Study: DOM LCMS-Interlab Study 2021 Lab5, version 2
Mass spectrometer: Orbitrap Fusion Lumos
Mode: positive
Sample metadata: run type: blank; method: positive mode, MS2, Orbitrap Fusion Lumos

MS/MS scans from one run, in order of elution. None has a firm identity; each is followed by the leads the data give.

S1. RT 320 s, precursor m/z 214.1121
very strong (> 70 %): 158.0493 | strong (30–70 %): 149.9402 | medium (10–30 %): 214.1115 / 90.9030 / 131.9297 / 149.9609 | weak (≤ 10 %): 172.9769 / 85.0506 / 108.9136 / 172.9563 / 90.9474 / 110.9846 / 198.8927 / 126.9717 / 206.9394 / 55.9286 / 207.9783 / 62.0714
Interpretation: [M+H]+ of C8H15N5S; a weak lead is CSc1nc(N)nc(NC(C)(C)C)n1 or something close to it. Class: Triazines. (p = 0.50).
Chance of each structure for C8H15N5S [M+H]+: CSc1nc(N)nc(NC(C)(C)C)n1 (46%); something else (54%)

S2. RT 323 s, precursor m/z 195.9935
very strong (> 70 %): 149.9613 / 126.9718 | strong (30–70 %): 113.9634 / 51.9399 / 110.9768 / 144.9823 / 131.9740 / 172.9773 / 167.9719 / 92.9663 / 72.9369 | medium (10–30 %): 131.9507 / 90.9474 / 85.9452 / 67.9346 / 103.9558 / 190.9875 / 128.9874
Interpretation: Likely inorganic or metal-containing ion. (p = 0.80)

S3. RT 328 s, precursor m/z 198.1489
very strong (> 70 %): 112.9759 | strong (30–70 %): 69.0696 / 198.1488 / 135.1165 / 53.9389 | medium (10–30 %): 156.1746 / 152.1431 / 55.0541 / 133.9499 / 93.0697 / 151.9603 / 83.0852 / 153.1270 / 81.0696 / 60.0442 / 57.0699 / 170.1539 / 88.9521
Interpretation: Best ion formula, uncertain: C11H20NO2+. (p = 0.78).
Annotated peaks: 198.1488 = C11H20NO2+ (precursor); 170.1539 = C10H20NO+; 153.1270 = C10H17O+; 152.1431 = C10H18N+; 135.1165 = C10H15+; 93.0697 = C7H9+; 83.0852 = C6H11+; 81.0696 = C6H9+; 69.0696 = C5H9+; 60.0442 = C2H6NO+; 57.0699 = C4H9+; 55.0541 = C4H7+

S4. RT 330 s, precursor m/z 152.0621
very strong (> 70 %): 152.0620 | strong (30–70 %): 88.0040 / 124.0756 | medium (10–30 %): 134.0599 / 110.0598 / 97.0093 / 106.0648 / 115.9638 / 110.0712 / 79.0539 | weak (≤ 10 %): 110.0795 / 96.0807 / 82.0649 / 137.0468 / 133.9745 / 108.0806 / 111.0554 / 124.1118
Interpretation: Formula: undetermined. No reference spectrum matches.

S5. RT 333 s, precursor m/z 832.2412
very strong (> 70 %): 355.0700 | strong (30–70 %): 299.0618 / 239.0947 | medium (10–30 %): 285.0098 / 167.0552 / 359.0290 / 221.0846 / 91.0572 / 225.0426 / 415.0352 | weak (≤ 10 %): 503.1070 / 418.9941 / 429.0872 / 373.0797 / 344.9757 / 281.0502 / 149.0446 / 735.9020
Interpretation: Likely siloxane background ion. (p = 0.95)

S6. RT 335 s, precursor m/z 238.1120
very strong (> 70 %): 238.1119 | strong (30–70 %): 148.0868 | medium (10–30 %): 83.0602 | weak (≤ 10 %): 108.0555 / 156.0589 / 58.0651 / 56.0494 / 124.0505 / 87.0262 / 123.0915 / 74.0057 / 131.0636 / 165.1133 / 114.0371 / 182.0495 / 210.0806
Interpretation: [M+H]+ of C10H15N5S; best candidate, uncertain: CSc1nc(NC2CC2)nc(NC2CC2)n1. (p = 0.66).
Annotated peaks: 238.1119 = C10H16N5S+ (precursor); 165.1133 = C8H13N4+; 156.0589 = C6H10N3S+; 148.0868 = C8H10N3+; 131.0636 = C5H11N2S+; 123.0915 = C7H11N2+; 114.0371 = C5H8NS+; 108.0555 = C5H6N3+; 87.0262 = C4H7S+; 83.0602 = C4H7N2+; 74.0057 = C2H4NS+; 58.0651 = C3H8N+; 56.0494 = C3H6N+
Chance of each structure for C10H15N5S [M+H]+: CSc1nc(NC2CC2)nc(NC2CC2)n1 (66%); something else (34%)

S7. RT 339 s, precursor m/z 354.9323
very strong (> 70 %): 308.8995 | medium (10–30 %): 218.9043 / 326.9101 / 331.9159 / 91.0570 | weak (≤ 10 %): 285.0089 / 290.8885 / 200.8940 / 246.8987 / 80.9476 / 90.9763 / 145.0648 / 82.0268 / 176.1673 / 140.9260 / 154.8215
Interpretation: Likely inorganic or metal-containing ion. (p = 0.80)

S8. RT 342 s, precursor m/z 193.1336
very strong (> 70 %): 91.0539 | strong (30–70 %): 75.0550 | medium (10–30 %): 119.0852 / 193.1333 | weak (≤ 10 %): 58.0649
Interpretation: [M+H]+ of C11H16N2O; best candidate, uncertain: 1-methyl-1-(1-phenylpropan-2-yl)urea, CC(Cc1ccccc1)N(C)C(N)=O. Class: Benzene and substituted derivatives. (p = 0.64).
Annotated peaks: 193.1333 = C11H17N2O+ (precursor); 119.0852 = C9H11+; 91.0539 = C7H7+; 75.0550 = C2H7N2O+
Chance of each structure for C11H16N2O [M+H]+: 1-methyl-1-(1-phenylpropan-2-yl)urea, CC(Cc1ccccc1)N(C)C(N)=O (64%); something else (36%)
